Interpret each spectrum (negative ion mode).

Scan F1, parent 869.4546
major (20-100%): 71.0139 [C3H3O2-] 89.0246 [C3H5O3-] 101.0246 [C4H5O3-] 179.0563 [C6H11O6-] 485.3278 [C30H45O5-]. moderate (5-20%): 113.0244 [C5H5O3-] 119.0349 [C4H7O4-] 143.0353 [C6H7O4-] 161.0454 [C6H9O5-] 221.0670 [C8H13O7-] 341.1085 [C12H21O11-] 486.3304. minor (0-5%): 61.9884 73.0296 [C3H5O2-] 85.0295 [C4H5O2-] 131.0353 [C5H7O4-].
Result: Best ion formula, uncertain: C44H69O17-. Energy setting: 27.5.

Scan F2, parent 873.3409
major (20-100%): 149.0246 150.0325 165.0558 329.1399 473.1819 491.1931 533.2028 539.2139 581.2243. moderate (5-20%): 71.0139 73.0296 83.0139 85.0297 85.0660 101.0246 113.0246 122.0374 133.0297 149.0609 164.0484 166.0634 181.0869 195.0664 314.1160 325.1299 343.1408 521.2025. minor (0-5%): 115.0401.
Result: Fragments with one fitting formula: 113.0246 C5H5O3-, 101.0246 C4H5O3-, 85.0660 C5H9O-, 85.0297 C4H5O2-, 83.0139 C4H3O2-, 73.0296 C3H5O2-, 71.0139 C3H3O2-. Energy setting: 27.5.

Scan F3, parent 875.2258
major (20-100%): 227.0352 [C13H7O4-] 255.0301 284.0330 [C15H8O6-•] 285.0408 [C15H9O6-] 447.0938 [C21H19O11-]. moderate (5-20%): 713.1725 [C34H33O17- (loss of C6H10O5)].
Result: C40H43O22-; most likely C40H44O22 as [M-H]-. No structure assigned. Energy setting: 27.5.

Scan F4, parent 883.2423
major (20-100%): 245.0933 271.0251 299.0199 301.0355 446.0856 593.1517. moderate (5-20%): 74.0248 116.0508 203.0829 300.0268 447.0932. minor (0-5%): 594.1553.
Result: Fragments with one fitting formula: 116.0508 C8H6N-, 74.0248 C2H4NO2-. Energy setting: 27.5.

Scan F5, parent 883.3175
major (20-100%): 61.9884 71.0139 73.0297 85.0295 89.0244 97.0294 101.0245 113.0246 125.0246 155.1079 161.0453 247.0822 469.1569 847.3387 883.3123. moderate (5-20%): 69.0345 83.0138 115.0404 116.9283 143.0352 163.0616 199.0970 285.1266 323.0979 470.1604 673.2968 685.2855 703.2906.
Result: Fragments with one fitting formula: 155.1079 C9H15O2-, 125.0246 C6H5O3-, 115.0404 C5H7O3-, 113.0246 C5H5O3-, 101.0245 C4H5O3-, 89.0244 C3H5O3-, 85.0295 C4H5O2-, 83.0138 C4H3O2-, 73.0297 C3H5O2-, 71.0139 C3H3O2-. Commonly read as 113.0246 (hexuronic acid or hexose fragment), 89.0244 (lactate), though other structures fit. Energy setting: 27.5.

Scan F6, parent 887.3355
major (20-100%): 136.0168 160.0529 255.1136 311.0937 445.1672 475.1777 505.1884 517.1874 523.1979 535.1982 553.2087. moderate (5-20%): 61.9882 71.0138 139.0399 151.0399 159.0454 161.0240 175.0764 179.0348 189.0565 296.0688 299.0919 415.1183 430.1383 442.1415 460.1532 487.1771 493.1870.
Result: Fragments with one fitting formula: 71.0138 C3H3O2-. Energy setting: 27.5.

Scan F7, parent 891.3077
major (20-100%): 491.1927 [C25H31O10-] 503.1928 [C26H31O10-] 521.2032 [C26H33O11-] 563.2151 [C28H35O12-] 891.3021 [C46H51O18- (precursor)]. moderate (5-20%): 61.9883 71.0138 [C3H3O2-] 73.0295 [C3H5O2-] 85.0296 [C4H5O2-] 101.0245 [C4H5O3-] 113.0245 [C5H5O3-] 113.0612 [C6H9O2-] 115.0402 [C5H7O3-] 341.1392 [C20H21O5-] 504.1964 522.2043 533.2025 [C27H33O11-] 545.2028 [C28H33O11-]. minor (0-5%): 85.0661 [C5H9O-] 89.0246 [C3H5O3-] 135.0449 [C8H7O2-] 476.1701 492.1956 841.3225.
Result: Best ion formula, uncertain: C46H51O18-. Energy setting: 27.5.

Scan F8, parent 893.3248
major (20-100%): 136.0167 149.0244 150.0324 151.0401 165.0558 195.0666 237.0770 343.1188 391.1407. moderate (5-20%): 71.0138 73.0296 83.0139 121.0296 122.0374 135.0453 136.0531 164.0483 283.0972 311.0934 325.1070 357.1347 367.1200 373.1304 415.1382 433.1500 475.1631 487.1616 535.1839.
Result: Fragments with one fitting formula: 83.0139 C4H3O2-, 73.0296 C3H5O2-, 71.0138 C3H3O2-. Energy setting: 27.5.

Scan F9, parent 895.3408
major (20-100%): 121.0298 [C7H5O2-] 122.0375 [C7H6O2-•] 134.0376 [C8H6O2-•] 149.0249 [C8H5O3-] 150.0324 [C8H6O3-•] 160.0168 165.0558 [C9H9O3-] 175.0401 [C10H7O3-] 193.0508 [C10H9O4-] 337.0930 [C16H17O8-] 341.1031 [C19H17O6-] 361.1655 [C20H25O6-] 699.2661 [C36H43O14- (loss of C10H12O4)]. moderate (5-20%): 71.0138 [C3H3O2-] 109.0297 [C6H5O2-] 132.0221 147.0452 [C9H7O2-] 149.0608 [C9H9O2-] 151.0401 [C8H7O3-] 179.0712 [C10H11O3-] 191.0719 [C11H11O3-] 195.0664 [C10H11O4-] 235.0604 [C12H11O5-] 282.0892 346.1420 [C19H22O6-•] 357.1346 [C20H21O6-] 485.1477 [C25H25O10-] 503.1925 [C26H31O10-].
Result: Best ion formula, uncertain: C46H55O18-. Energy setting: 27.5.

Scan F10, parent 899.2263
major (20-100%): 285.0405 [C15H9O6-] 401.0668 [C23H13O7-] 403.0461 753.1663 [C36H33O18- (loss of C6H10O4)] 899.2250 [C42H43O22- (precursor)]. moderate (5-20%): 71.0140 [C3H3O2-] 73.0295 [C3H5O2-] 85.0295 [C4H5O2-] 211.0400 [C13H7O3-] 223.0397 227.0349 [C13H7O4-] 239.0349 240.0421 [C14H8O4-•] 241.0508 [C14H9O4-] 255.0301 267.0301 269.0092 269.0458 [C15H9O5-] 283.0249 284.0320 [C15H8O6-•] 345.0763 [C21H13O5-] 347.0566 [C20H11O6-] 373.0714 [C22H13O6-] 375.0498 [C21H11O7-] 400.0599 [C23H12O7-•] 418.0695 [C23H14O8-•] 419.0781 [C23H15O8-] 593.1490.
Result: Best ion formula, uncertain: C42H43O22-. Energy setting: 27.5.

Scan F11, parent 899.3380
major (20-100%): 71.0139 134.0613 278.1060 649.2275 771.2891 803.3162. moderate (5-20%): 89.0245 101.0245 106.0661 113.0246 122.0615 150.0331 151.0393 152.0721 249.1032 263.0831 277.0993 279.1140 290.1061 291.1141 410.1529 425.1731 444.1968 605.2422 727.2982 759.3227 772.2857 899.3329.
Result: Fragments with one fitting formula: 152.0721 C8H10NO2-, 122.0615 C7H8NO-, 113.0246 C5H5O3-, 106.0661 C7H8N-, 101.0245 C4H5O3-, 89.0245 C3H5O3-, 71.0139 C3H3O2-. Energy setting: 27.5.

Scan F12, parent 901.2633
major (20-100%): 269.0457 [C15H9O5-] 901.2618 [C39H49O24- (precursor)]. moderate (5-20%): 268.0380.
Result: [M-H]- of C39H50O24; a weak lead is CC1OC(OC2C(Oc3cc(O)c4c(=O)cc(-c5ccc(OC6OC(CO)C(O)C(O)C6OC6OC(CO)C(O)C(O)C6O)cc5)oc4c3)OC(CO)C(O)C2O)C(O)C(O)C1O or something close to it. Likely class: Flavonoids. Energy setting: 27.5.
Structure candidates for C39H50O24 [M-H]-, most likely first: CC1OC(OCC2OC(Oc3cc(O)c4c(=O)cc(-c5ccc(O)cc5)oc4c3)C(OC3OC(CO)C(O)C(O)C3OC3OC(CO)C(O)C(O)C3O)C(O)C2O)C(O)C(O)C1O (in silico), p=0.08; CC1OC(OC2C(Oc3cc(O)c4c(=O)cc(-c5ccc(OC6OC(CO)C(O)C(O)C6OC6OC(CO)C(O)C(O)C6O)cc5)oc4c3)OC(CO)C(O)C2O)C(O)C(O)C1O, p=0.04; something else, p=0.88

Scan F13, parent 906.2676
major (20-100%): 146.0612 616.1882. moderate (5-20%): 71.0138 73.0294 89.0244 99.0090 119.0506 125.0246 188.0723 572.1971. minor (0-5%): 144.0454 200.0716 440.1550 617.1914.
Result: Fragments with one fitting formula: 125.0246 C6H5O3-, 99.0090 C4H3O3-, 89.0244 C3H5O3-, 73.0294 C3H5O2-, 71.0138 C3H3O2-. Energy setting: 27.5.

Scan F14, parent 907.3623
major (20-100%): 137.0974 [C9H13O-] 155.1080 [C9H15O2-] 199.0977 [C10H15O4-] 655.2789 [C35H43O12-] 673.2869 [C35H45O13-] 685.2866 [C36H45O13-] 703.2980 [C36H47O14-]. moderate (5-20%): 71.0139 [C3H3O2-] 73.0294 [C3H5O2-] 85.0297 [C4H5O2-] 87.0452 [C4H7O2-] 101.0247 [C4H5O3-] 113.0245 [C5H5O3-] 135.0818 [C9H11O-] 213.1134 [C11H17O4-] 241.1076 [C12H17O5-] 315.1239 [C18H19O5-] 343.1389 [C16H23O8-] 459.1686 [C24H27O9-] 477.1783 [C24H29O10-] 491.1925 [C25H31O10-] 503.1928 [C26H31O10-] 667.2764 [C36H43O12-] 715.2975 [C37H47O14- (loss of C7H12O6)] 727.2973 [C38H47O14- (loss of C6H12O6)] 745.3102 [C38H49O15- (loss of C6H10O5)] 817.3282 [C41H53O17- (loss of C3H6O3)] 847.3422 [C42H55O18- (loss of C2H4O2)].
Result: Best ion formula, uncertain: C44H59O20-. Energy setting: 27.5.

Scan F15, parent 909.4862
major (20-100%): 469.3332 [C30H45O4-] 909.4849 [C47H73O17- (precursor)]. moderate (5-20%): 71.0138 [C3H3O2-] 73.0295 [C3H5O2-] 85.0295 [C4H5O2-] 87.0088 [C3H3O3-] 89.0245 [C3H5O3-] 101.0246 [C4H5O3-] 113.0247 [C5H5O3-] 601.3763 [C35H53O8-] 747.4310 [C41H63O12- (loss of C6H10O5)]. minor (0-5%): 83.0903 86.0010 194.2200 208.1460 223.1883 583.3605 604.2703 636.1355.
Result: Best ion formula, uncertain: C47H73O17-. Energy setting: 27.5.

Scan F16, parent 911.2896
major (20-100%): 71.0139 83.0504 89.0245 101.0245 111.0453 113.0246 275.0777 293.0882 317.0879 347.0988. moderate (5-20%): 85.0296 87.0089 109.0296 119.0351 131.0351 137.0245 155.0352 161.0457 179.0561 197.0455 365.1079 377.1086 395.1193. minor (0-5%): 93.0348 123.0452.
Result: Fragments with one fitting formula: 113.0246 C5H5O3-, 111.0453 C6H7O2-, 109.0296 C6H5O2-, 101.0245 C4H5O3-, 89.0245 C3H5O3-, 87.0089 C3H3O3-, 85.0296 C4H5O2-, 83.0504 C5H7O-, 71.0139 C3H3O2-. Commonly read as 113.0246 (hexuronic acid or hexose fragment), 89.0245 (lactate), though other structures fit. Energy setting: 27.5.

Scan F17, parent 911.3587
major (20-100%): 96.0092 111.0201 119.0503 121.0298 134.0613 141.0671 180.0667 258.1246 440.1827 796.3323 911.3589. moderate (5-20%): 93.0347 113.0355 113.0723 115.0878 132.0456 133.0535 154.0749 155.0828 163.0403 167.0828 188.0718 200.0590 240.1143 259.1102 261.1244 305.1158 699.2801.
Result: Fragments with one fitting formula: 167.0828 C8H11N2O2-, 155.0828 C7H11N2O2-, 141.0671 C6H9N2O2-, 115.0878 C5H11N2O-, 113.0723 C5H9N2O-, 113.0355 C4H5N2O2-, 111.0201 C4H3N2O2-, 96.0092 C4H2NO2-, 93.0347 C6H5O-. Commonly read as 93.0347 (phenolate), though other structures fit. Energy setting: 27.5.

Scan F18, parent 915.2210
major (20-100%): 285.0407 [C15H9O6-]. moderate (5-20%): 85.0296 [C4H5O2-] 113.0246 [C5H5O3-]. minor (0-5%): 71.0139 [C3H3O2-].
Result: Best ion formula, uncertain: C42H43O23-. Energy setting: 27.5.

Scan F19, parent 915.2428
major (20-100%): 269.0457 [C15H9O5-]. moderate (5-20%): 915.2413 [C39H47O25- (precursor)].
Result: C39H47O25-; most likely C39H48O25 as [M-H]-. No structure assigned. Energy setting: 27.5.

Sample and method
Study organism: Clematis chinensis
Mass spectrometer: Q Exactive
Title: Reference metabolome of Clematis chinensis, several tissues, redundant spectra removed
